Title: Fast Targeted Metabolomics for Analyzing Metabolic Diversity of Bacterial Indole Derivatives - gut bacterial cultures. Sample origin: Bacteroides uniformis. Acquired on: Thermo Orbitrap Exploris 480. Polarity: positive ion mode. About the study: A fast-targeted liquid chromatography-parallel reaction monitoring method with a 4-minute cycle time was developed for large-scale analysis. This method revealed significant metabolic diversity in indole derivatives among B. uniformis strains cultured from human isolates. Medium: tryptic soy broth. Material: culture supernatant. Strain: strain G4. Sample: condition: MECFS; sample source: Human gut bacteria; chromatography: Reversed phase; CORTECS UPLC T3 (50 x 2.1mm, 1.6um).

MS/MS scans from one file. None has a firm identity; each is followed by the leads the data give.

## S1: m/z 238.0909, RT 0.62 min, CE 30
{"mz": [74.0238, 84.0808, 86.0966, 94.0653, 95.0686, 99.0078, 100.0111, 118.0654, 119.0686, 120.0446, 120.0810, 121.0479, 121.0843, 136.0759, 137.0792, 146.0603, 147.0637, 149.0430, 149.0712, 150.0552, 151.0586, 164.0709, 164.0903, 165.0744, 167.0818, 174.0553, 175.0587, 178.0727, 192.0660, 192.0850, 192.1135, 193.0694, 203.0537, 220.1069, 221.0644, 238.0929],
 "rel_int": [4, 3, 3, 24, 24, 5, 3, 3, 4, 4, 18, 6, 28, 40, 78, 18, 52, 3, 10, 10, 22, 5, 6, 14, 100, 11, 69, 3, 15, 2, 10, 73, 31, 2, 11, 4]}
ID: The ion is C11H13N2O4+. The selected precursor is its M+1 isotope peak.

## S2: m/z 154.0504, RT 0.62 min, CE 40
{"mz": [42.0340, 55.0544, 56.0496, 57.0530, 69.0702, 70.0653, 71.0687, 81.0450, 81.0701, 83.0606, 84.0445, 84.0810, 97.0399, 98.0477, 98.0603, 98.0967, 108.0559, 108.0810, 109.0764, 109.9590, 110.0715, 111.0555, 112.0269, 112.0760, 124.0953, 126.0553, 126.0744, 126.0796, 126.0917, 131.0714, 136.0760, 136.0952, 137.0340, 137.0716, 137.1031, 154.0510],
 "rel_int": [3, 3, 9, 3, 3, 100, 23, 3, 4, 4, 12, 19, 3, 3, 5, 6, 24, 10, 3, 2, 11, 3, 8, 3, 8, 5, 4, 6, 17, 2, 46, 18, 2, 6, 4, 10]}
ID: Best ion formula, uncertain: C7H8NO3+.

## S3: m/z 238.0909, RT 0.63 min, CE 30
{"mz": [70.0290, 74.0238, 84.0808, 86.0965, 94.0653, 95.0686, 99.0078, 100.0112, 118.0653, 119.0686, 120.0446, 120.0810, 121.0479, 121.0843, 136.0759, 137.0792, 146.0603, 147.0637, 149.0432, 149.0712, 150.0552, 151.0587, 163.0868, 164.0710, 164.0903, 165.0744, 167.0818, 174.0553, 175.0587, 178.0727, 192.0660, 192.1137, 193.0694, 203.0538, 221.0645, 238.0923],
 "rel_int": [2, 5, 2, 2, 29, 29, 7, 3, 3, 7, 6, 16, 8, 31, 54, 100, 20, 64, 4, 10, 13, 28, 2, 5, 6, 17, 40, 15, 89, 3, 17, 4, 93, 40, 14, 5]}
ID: The ion is C11H13N2O4+. The selected precursor is its M+1 isotope peak.

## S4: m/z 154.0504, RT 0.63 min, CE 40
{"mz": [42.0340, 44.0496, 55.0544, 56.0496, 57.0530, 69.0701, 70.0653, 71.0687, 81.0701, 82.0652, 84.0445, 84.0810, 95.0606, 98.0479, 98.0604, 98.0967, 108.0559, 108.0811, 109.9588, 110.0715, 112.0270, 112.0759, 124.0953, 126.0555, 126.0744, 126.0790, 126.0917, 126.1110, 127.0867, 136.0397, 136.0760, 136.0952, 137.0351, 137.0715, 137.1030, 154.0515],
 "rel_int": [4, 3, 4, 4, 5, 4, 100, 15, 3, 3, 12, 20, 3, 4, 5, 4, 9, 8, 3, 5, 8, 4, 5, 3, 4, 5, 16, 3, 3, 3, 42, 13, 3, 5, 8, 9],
 "ann": ["", "", "C4H7+ loss of C3HNO3", "C3H6N+ loss of C4H2O3", "", "", "C4H8N+ loss of C3O3", "", "", "", "C4H6NO+ loss of C3H2O2", "", "", "", "C5H8NO+ loss of C2O2", "", "", "", "", "", "", "", "", "", "", "", "", "", "", "", "", "", "", "", "", "C7H8NO3+ (precursor)"]}
ID: Best ion formula, uncertain: C7H8NO3+. Confidence 0.74.

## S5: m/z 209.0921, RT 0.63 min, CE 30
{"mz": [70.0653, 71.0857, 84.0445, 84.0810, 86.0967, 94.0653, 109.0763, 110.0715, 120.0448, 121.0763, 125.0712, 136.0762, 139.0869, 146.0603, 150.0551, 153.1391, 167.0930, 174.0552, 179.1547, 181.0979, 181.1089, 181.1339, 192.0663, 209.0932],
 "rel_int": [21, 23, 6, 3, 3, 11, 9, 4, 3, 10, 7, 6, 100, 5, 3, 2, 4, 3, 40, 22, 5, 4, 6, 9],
 "ann": ["C4H8N+ loss of C6H5NO3", "", "C4H6NO+ loss of C6H7NO2", "", "", "C6H8N+ loss of C4H5NO3", "C6H9N2+ loss of C4H4O3", "", "", "C7H9N2+ loss of C3H4O3", "C6H9N2O+ loss of C4H4O2", "C8H10NO+ loss of C2H3NO2", "C7H11N2O+ loss of C3H2O2", "C9H8NO+ loss of CH5NO2", "", "", "", "", "", "C9H13N2O2+ loss of CO", "", "", "C10H10NO3+ loss of NH3", "C10H13N2O3+ (precursor)"]}
ID: [M+H]+ of C10H12N2O3; a weak lead is Kynurenine, Nc1ccccc1C(=O)CC(N)C(=O)O or something close to it. Confidence 0.69.
Structure candidates for C10H12N2O3 [M+H]+, most likely first: Kynurenine, Nc1ccccc1C(=O)CC(N)C(=O)O (26%); something else (74%)

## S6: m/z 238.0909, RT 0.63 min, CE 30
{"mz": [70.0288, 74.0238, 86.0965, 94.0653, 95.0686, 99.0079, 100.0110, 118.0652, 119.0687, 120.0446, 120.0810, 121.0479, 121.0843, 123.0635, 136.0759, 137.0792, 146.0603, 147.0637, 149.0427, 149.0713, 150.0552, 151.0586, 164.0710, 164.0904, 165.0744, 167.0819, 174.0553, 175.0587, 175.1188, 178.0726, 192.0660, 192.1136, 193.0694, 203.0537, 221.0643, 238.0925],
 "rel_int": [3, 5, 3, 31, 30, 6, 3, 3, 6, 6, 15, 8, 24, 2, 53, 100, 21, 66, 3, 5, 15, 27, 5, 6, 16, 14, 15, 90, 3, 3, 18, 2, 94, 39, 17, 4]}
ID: The ion is C11H13N2O4+. The selected precursor is its M+1 isotope peak.

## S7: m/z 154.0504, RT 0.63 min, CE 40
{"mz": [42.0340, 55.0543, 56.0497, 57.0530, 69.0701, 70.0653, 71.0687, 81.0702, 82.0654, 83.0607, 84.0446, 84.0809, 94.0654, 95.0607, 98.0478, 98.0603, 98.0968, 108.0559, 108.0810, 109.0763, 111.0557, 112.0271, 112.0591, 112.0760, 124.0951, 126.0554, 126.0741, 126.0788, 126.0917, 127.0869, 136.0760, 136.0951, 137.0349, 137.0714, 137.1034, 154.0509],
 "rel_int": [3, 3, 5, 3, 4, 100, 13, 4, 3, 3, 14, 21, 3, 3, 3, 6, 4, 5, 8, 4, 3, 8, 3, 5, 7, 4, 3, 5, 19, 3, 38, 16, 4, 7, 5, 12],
 "ann": ["", "", "C3H6N+ loss of C4H2O3", "", "", "C4H8N+ loss of C3O3", "", "", "", "", "C4H6NO+ loss of C3H2O2", "", "", "", "", "C5H8NO+ loss of C2O2", "", "", "", "", "", "", "", "", "", "C6H8NO2+ loss of CO", "", "", "", "", "", "", "", "", "", "C7H8NO3+ (precursor)"]}
ID: Best ion formula, uncertain: C7H8NO3+. Confidence 0.74.

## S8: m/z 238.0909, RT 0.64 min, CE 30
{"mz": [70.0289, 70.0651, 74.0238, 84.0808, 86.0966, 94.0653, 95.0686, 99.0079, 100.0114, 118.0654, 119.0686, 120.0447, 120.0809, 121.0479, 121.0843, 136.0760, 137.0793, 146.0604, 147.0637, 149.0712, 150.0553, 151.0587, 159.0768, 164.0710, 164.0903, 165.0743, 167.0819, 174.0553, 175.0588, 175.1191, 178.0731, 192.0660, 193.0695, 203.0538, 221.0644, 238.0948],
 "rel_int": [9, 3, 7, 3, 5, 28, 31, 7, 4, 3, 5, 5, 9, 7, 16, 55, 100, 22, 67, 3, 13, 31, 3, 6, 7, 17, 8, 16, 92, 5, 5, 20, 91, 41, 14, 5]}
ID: The ion is C11H13N2O4+. The selected precursor is its M+1 isotope peak.
